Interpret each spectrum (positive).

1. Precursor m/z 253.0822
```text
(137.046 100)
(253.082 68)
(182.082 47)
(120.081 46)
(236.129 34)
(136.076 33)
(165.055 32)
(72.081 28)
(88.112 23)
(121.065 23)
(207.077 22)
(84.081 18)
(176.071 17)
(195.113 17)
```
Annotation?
Neutral losses: CH2O2 to 207.077. Small ions: 137.046 C5H5N4O+, 136.076 C8H10NO+, 121.065 C8H9O+, 120.081 C8H10N+, 84.081 C5H10N+, 72.081 C4H10N+. Eluted at 26 s.

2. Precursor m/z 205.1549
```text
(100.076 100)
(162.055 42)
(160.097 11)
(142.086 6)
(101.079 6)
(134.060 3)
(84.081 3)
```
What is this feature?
Best ion formula, uncertain: C9H21N2O3+. Another ion of the same compound would help confirm this. Estimated probability 0.76. Eluted at 33 s.
Peak assignments: 100.076 C5H10NO+ | 142.086 C7H12NO2+ loss of C2H9NO | 160.097 C7H14NO3+ loss of C2H7N

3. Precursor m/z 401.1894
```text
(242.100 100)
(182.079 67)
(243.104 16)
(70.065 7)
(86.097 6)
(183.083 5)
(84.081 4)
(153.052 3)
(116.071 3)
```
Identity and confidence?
Small ions: 86.097 C5H12N+, 70.065 C4H8N+. Eluted at 34 s.

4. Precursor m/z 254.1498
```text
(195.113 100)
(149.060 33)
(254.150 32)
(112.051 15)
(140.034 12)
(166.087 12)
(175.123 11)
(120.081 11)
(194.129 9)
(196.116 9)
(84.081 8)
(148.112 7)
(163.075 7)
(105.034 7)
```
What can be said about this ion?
Ion C12H20N3O3+, likely [M+H]+ of C12H19N3O3; structure open. Class: Carboxylic acids and derivatives. This scan alone may not settle the call. Estimated probability 0.85. Eluted at 45 s.
Candidates for C12H19N3O3 [M+H]+, with the chance of each: CC(=O)NCCCC1NC(=O)C2CCCN2C1=O (in silico) (0.17) | something else (0.83)
Peak assignments: 84.081 C5H10N+ | 105.034 C7H5O+ | 112.051 C4H6N3O+ | 120.081 C8H10N+ | 140.034 C6H6NO3+ | 148.112 C10H14N+ | 149.060 C9H9O2+ | 163.075 C10H11O2+ loss of C2H9N3O | 166.087 C9H12NO2+ loss of C3H8N2O | 175.123 C11H15N2+ loss of CH5NO3 | 194.129 C10H16N3O+ loss of C2H4O2 | 195.113 C10H15N2O2+ loss of C2H5NO | 254.150 precursor

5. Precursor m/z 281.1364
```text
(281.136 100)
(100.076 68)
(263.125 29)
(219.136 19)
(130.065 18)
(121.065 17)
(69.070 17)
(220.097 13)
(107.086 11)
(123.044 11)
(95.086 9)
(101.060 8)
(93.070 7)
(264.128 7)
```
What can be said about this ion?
Ion C13H22NaO5+, likely [M+Na]+ of C13H22O5; structure open. Another ion of the same compound would help confirm this. Estimated probability 0.88. Eluted at 122 s.
Peak assignments: 69.070 C5H9+ | 93.070 C7H9+ | 95.086 C7H11+ | 101.060 C5H9O2+ | 107.086 C8H11+ | 121.065 C8H9O+ | 123.044 C7H7O2+ | 219.136 C12H20NaO2+ loss of CH2O3 | 263.125 C13H20NaO4+ loss of H2O | 281.136 precursor

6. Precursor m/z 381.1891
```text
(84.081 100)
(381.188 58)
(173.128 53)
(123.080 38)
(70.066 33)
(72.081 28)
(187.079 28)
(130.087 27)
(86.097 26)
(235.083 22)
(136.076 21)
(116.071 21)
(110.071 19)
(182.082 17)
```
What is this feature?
Small ions: 173.128 C8H17N2O2+, 136.076 C8H10NO+, 130.087 C6H12NO2+, 123.080 C8H11O+, 116.071 C5H10NO2+, 110.071 C5H8N3+, 86.097 C5H12N+, 84.081 C5H10N+, 72.081 C4H10N+, 70.066 C4H8N+. Ranked ion formulas (unconfirmed): C16H25N6O5+, score 0.12. Eluted at 127 s.

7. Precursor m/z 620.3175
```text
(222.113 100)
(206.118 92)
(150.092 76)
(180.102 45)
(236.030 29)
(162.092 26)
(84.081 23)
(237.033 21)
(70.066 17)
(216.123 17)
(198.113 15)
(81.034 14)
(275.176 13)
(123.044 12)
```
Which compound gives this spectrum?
Small ions: 150.092 C9H12NO+, 123.044 C7H7O2+, 84.081 C5H10N+, 81.034 C5H5O+, 70.066 C4H8N+. Eluted at 138 s.

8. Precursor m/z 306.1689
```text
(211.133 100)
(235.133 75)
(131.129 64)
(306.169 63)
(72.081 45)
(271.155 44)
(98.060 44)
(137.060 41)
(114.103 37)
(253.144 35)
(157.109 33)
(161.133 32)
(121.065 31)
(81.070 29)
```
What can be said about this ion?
Small ions: 161.133 C12H17+, 157.109 C6H13N4O+, 137.060 C8H9O2+, 131.129 C5H15N4+, 121.065 C8H9O+, 114.103 C5H12N3+, 98.060 C5H8NO+, 81.070 C6H9+, 72.081 C4H10N+. Eluted at 151 s.

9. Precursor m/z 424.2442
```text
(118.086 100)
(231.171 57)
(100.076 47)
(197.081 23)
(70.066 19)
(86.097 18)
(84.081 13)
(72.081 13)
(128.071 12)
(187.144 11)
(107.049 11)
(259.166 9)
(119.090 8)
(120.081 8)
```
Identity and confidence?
Ion C21H34N3O6+, likely [M+H]+ of C21H33N3O6; structure open. Class: Carboxylic acids and derivatives. Estimated probability 0.90. Eluted at 155 s.
Peak assignments: 70.066 C4H8N+ | 72.081 C4H10N+ | 84.081 C5H10N+ | 86.097 C5H12N+ | 100.076 C5H10NO+ | 107.049 C7H7O+ | 118.086 C5H12NO2+ | 120.081 C8H10N+ | 128.071 C6H10NO2+ | 187.144 C9H19N2O2+ | 197.081 C10H13O4+ | 231.171 C11H23N2O3+ | 259.166 C12H23N2O4+

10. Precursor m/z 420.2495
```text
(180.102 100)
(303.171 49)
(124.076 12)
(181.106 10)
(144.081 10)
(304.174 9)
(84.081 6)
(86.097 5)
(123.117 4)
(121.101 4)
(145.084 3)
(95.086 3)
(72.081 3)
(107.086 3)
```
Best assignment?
Small ions: 144.081 C10H10N+, 124.076 C7H10NO+, 84.081 C5H10N+. Ranked ion formulas (unconfirmed): C22H34N3O5+, score 0.42; C18H40NNaO6P+, score 0.12. Eluted at 173 s.

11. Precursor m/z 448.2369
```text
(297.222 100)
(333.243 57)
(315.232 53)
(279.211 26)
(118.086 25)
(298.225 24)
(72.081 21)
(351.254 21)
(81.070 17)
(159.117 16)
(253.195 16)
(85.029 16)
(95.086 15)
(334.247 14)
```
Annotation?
Small ions: 159.117 C12H15+, 118.086 C5H12NO2+, 95.086 C7H11+, 85.029 C4H5O2+, 81.070 C6H9+, 72.081 C4H10N+. Eluted at 174 s.

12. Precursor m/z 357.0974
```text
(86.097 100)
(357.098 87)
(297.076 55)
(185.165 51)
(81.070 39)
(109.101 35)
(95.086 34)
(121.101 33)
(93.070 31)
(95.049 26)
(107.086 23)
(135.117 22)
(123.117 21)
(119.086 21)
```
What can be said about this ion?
Neutral losses: C2H4O2 to 297.076. Small ions: 135.117 C10H15+, 123.117 C9H15+, 119.086 C9H11+, 109.101 C8H13+, 107.086 C8H11+, 95.086 C7H11+, 95.049 C6H7O+, 93.070 C7H9+, 86.097 C5H12N+, 81.070 C6H9+. Eluted at 181 s.

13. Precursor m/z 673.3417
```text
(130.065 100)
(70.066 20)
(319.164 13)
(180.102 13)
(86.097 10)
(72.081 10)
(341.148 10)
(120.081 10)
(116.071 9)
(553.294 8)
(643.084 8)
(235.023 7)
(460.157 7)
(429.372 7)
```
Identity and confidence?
Small ions: 130.065 C9H8N+, 120.081 C8H10N+, 116.071 C5H10NO2+, 86.097 C5H12N+, 72.081 C4H10N+, 70.066 C4H8N+. Eluted at 185 s.

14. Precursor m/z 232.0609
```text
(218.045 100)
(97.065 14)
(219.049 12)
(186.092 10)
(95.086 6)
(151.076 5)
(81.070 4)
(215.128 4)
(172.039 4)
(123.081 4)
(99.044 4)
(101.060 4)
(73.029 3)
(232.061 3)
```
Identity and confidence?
Best ion formula, uncertain: C12H10NO4+. Estimated probability 0.55. Eluted at 192 s.
Peak assignments: 172.039 C10H6NO2+ loss of C2H4O2 | 218.045 C11H8NO4+ loss of CH2 | 232.061 precursor

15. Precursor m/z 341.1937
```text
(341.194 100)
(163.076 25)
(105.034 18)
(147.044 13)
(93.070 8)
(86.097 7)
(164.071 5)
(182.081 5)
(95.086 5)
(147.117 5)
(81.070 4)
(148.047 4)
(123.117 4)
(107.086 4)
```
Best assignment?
Small ions: 147.117 C11H15+, 123.117 C9H15+, 107.086 C8H11+, 95.086 C7H11+, 93.070 C7H9+, 86.097 C5H12N+, 81.070 C6H9+. Eluted at 192 s.

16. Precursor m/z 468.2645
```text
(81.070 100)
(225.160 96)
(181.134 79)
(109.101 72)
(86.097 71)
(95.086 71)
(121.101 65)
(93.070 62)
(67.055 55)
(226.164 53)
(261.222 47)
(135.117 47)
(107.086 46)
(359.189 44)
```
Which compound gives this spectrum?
Small ions: 135.117 C10H15+, 109.101 C8H13+, 107.086 C8H11+, 95.086 C7H11+, 93.070 C7H9+, 86.097 C5H12N+, 81.070 C6H9+, 67.055 C5H7+. Eluted at 219 s.

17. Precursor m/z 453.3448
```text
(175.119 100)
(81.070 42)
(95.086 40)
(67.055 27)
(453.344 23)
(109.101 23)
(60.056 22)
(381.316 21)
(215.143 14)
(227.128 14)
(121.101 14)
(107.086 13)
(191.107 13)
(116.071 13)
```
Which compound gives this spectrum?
Small ions: 116.071 C5H10NO2+, 109.101 C8H13+, 107.086 C8H11+, 95.086 C7H11+, 81.070 C6H9+, 67.055 C5H7+. Ranked ion formulas (unconfirmed): C24H45N4O4+, score 0.09. Eluted at 220 s.

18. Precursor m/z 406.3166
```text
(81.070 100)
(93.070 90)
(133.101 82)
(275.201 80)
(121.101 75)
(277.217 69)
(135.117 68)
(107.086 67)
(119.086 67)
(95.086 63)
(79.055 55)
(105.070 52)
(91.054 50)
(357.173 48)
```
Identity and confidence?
Ranked ion formulas (unconfirmed): C21H44NO6+, score 0.78. The first would be C21H40O6 as [M+NH4]+. Under C21H44NO6+: main product ions: 277.217 C18H29O2+, 275.201 C18H27O2+, 135.117 C10H15+, 133.101 C10H13+, 119.086 C9H11+, 107.086 C8H11+, 105.070 C8H9+, 95.086 C7H11+, 93.070 C7H9+, 91.054 C7H7+, 81.070 C6H9+, 79.055 C6H7+. Eluted at 249 s.

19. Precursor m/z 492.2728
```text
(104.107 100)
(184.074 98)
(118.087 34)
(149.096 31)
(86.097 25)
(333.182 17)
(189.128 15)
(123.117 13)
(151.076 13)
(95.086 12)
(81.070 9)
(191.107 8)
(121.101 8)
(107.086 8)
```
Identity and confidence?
Small ions: 151.076 C9H11O2+, 149.096 C10H13O+, 123.117 C9H15+, 118.087 C5H12NO2+, 107.086 C8H11+, 104.107 C5H14NO+, 95.086 C7H11+, 86.097 C5H12N+, 81.070 C6H9+. Ranked ion formulas (unconfirmed): C23H43NO8P+, score 0.48. Eluted at 271 s.

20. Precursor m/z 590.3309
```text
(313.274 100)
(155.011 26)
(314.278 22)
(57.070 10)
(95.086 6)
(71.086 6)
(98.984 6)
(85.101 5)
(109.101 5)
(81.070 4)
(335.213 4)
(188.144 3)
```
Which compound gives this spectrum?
Best ion formula, uncertain: C25H53NO12P+. Another ion of the same compound would help confirm this. Estimated probability 0.72. Eluted at 298 s.
Peak assignments: 57.070 C4H9+ | 71.086 C5H11+ | 81.070 C6H9+ | 85.101 C6H13+ | 95.086 C7H11+ | 98.984 H4O4P+ | 109.101 C8H13+ | 155.011 C3H8O5P+ | 313.274 C19H37O3+

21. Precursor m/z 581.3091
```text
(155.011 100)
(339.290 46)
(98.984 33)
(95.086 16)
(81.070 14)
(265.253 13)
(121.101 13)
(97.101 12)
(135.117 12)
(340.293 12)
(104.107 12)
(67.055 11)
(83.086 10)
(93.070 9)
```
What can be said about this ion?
A weak lead: LPI 18:1, C27H51O12P, [M+H-H2O]+. Estimated probability 0.53. Eluted at 308 s.
Peak assignments: 67.055 C5H7+ | 81.070 C6H9+ | 83.086 C6H11+ | 93.070 C7H9+ | 95.086 C7H11+ | 97.101 C7H13+ | 98.984 H4O4P+ | 135.117 C10H15+ | 155.011 C3H8O5P+ | 265.253 C18H33O+ | 339.290 C21H39O3+

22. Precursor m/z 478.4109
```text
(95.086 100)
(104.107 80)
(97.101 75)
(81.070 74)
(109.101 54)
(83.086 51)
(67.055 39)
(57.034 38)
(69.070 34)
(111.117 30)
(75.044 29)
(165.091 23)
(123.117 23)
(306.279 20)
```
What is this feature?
Best ion formula, uncertain: C26H56NO6+. Another ion of the same compound would help confirm this. Estimated probability 0.65. Eluted at 345 s.
Peak assignments: 57.034 C3H5O+ | 67.055 C5H7+ | 69.070 C5H9+ | 75.044 C3H7O2+ | 81.070 C6H9+ | 83.086 C6H11+ | 95.086 C7H11+ | 97.101 C7H13+ | 104.107 C5H14NO+ | 109.101 C8H13+ | 111.117 C8H15+ | 123.117 C9H15+ | 165.091 C10H13O2+

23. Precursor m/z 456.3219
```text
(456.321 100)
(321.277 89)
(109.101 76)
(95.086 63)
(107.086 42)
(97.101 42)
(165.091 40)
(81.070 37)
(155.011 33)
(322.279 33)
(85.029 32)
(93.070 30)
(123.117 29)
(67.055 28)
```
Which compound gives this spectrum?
Small ions: 123.117 C9H15+, 109.101 C8H13+, 107.086 C8H11+, 97.101 C7H13+, 95.086 C7H11+, 93.070 C7H9+, 85.029 C4H5O2+, 81.070 C6H9+, 67.055 C5H7+. Eluted at 359 s.

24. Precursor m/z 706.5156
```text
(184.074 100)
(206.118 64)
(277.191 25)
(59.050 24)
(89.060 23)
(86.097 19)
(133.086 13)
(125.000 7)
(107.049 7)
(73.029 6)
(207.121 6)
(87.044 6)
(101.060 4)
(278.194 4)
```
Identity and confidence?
Small ions: 133.086 C6H13O3+, 107.049 C7H7O+, 89.060 C4H9O2+, 87.044 C4H7O2+, 86.097 C5H12N+, 73.029 C3H5O2+, 59.050 C3H7O+. Eluted at 368 s.

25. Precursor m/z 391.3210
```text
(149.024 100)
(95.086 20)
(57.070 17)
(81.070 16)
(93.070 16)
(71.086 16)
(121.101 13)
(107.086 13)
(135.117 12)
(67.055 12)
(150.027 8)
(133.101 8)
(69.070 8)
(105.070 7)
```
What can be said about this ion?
Composition C25H43O3+; not identified further. Estimated probability 0.99. Eluted at 378 s.
Peak assignments: 57.070 C4H9+ | 67.055 C5H7+ | 69.070 C5H9+ | 71.086 C5H11+ | 81.070 C6H9+ | 93.070 C7H9+ | 95.086 C7H11+ | 105.070 C8H9+ | 107.086 C8H11+ | 133.101 C10H13+ | 135.117 C10H15+

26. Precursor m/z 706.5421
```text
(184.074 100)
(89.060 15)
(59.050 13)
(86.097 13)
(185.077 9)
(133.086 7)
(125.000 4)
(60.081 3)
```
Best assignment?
A weak lead: PC 30:0, C38H76NO8P, [M+H]+. Estimated probability 0.60. Eluted at 408 s.
Peak assignments: 59.050 C3H7O+ | 86.097 C5H12N+ | 125.000 C2H6O4P+ | 184.074 C5H15NO4P+

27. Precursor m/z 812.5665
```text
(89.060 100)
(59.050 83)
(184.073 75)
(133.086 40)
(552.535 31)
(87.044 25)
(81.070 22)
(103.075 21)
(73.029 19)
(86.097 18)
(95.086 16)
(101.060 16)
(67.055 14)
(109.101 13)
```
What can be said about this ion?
Ion C41H83NO12P+, likely [M+H]+ of C41H82NO12P; structure open. Class: Sphingolipids. Estimated probability 0.90. Eluted at 409 s.
Peak assignments: 59.050 C3H7O+ | 67.055 C5H7+ | 73.029 C3H5O2+ | 81.070 C6H9+ | 86.097 C5H12N+ | 87.044 C4H7O2+ | 95.086 C7H11+ | 101.060 C5H9O2+ | 103.075 C5H11O2+ | 109.101 C8H13+ | 184.073 C5H15NO4P+ | 552.535 C35H70NO3+

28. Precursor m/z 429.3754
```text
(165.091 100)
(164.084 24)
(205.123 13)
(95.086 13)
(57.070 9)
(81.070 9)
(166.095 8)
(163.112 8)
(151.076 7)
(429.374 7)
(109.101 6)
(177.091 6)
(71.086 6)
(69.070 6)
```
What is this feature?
Small ions: 165.091 C10H13O2+, 163.112 C11H15O+, 151.076 C9H11O2+, 109.101 C8H13+, 95.086 C7H11+, 81.070 C6H9+, 71.086 C5H11+, 69.070 C5H9+, 57.070 C4H9+. Eluted at 429 s.

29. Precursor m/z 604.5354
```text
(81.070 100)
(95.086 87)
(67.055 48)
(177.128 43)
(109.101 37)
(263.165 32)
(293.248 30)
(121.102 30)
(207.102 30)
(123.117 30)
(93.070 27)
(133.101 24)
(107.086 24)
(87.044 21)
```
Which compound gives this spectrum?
Small ions: 133.101 C10H13+, 123.117 C9H15+, 109.101 C8H13+, 107.086 C8H11+, 95.086 C7H11+, 93.070 C7H9+, 87.044 C4H7O2+, 81.070 C6H9+, 67.055 C5H7+. Eluted at 440 s.

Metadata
Organism: Mus musculus
Instrument: Q Exactive
Study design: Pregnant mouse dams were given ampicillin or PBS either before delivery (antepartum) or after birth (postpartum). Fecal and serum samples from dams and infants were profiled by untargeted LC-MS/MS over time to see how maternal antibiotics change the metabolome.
Method: C18 positive mode DDA Q Exactive
Material: feces
Study: Maternal Infant Mouse Antibiotics
Tags: antibiotics, milk
